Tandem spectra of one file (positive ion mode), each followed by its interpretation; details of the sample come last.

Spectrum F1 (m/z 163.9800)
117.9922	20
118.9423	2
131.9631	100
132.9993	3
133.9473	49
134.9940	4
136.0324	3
Reads as inorganic or metal-containing ion. (p = 0.80). Retention time: 1040 s.

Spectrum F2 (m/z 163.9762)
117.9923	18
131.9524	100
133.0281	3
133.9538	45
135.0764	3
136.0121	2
Reads as inorganic or metal-containing ion. A better scan would help confirm this. (p = 0.72). Retention time: 1047 s.

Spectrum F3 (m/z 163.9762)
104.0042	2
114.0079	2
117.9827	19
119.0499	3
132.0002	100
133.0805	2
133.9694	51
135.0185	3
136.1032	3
Reads as inorganic or metal-containing ion. A better scan would help confirm this. (p = 0.75). Retention time: 1051 s.

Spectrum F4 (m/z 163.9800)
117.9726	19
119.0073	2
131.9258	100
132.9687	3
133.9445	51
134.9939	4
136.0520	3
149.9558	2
Reads as inorganic or metal-containing ion. A better scan would help confirm this. (p = 0.78). Retention time: 1045 s.

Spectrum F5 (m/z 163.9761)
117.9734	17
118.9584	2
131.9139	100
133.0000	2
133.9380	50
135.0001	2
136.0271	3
Reads as inorganic or metal-containing ion. A better scan would help confirm this. (p = 0.69). Retention time: 1037 s.

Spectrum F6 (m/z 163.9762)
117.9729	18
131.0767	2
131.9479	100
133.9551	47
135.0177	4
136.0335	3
Reads as inorganic or metal-containing ion. A better scan would help confirm this. (p = 0.76). Retention time: 1050 s.

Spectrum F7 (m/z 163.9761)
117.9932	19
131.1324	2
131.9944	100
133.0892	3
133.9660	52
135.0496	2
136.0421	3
Reads as inorganic or metal-containing ion. A better scan would help confirm this. (p = 0.72). Retention time: 1038 s.

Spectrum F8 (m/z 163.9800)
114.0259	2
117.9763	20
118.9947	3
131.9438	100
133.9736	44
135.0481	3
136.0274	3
Reads as inorganic or metal-containing ion. A better scan would help confirm this. (p = 0.78). Retention time: 1053 s.

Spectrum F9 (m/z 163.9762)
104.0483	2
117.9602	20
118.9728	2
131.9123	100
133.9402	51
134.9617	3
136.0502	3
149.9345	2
Reads as inorganic or metal-containing ion. A better scan would help confirm this. (p = 0.65). Retention time: 1042 s.

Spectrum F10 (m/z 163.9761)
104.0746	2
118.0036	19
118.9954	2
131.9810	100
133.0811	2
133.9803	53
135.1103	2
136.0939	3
Reads as inorganic or metal-containing ion. A better scan would help confirm this. (p = 0.70). Retention time: 1046 s.

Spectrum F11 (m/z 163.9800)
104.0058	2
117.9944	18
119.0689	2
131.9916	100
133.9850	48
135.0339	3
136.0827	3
Likely chromium adduct ion: CrC5H6NO2+. A better scan would help confirm this. (p = 0.69). Retention time: 1049 s.

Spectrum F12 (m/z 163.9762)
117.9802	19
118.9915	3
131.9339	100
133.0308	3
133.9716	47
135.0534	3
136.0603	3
Reads as inorganic or metal-containing ion. A better scan would help confirm this. (p = 0.71). Retention time: 1039 s.

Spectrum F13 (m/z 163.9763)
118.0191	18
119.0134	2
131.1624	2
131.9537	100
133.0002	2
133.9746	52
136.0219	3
Reads as inorganic or metal-containing ion. A better scan would help confirm this. (p = 0.63). Retention time: 1043 s.

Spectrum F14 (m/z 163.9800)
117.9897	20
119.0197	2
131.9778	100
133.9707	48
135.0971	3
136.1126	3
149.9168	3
Reads as inorganic or metal-containing ion. A better scan would help confirm this. (p = 0.78). Retention time: 1052 s.

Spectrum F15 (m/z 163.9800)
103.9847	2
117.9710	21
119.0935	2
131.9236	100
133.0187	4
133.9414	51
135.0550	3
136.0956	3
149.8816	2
Reads as inorganic or metal-containing ion. A better scan would help confirm this. (p = 0.78). Retention time: 1044 s.

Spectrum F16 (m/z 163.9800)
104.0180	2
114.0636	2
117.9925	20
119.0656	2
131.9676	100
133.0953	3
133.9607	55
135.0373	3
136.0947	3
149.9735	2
Reads as inorganic or metal-containing ion. (p = 0.80). Retention time: 1041 s.

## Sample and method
Organism or sample type: Homo sapiens
Mass spectrometer: LTQ Orbitrap Velos (Thermo Scientific)
Preparation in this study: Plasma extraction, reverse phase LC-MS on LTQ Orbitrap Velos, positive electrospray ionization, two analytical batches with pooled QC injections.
Material: maternal plasma
Dataset: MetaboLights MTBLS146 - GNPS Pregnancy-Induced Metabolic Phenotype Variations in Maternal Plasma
Keywords: Homo sapiens
Accession: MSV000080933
